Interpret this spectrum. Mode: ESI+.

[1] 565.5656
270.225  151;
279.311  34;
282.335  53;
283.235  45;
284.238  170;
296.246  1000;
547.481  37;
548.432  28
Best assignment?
Best ion formula, uncertain: C36H73N2O2+. This scan alone may not settle the call. Eluted at 1669 s.

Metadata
Organism: Homo sapiens
Acquired on: LTQ Orbitrap Velos
Sample metadata: time: 7 hours; method: lipidomics, positive mode; material: Calu-3 2B4 cells; treatment: MERS-CoV delta16 mutant infection
Title: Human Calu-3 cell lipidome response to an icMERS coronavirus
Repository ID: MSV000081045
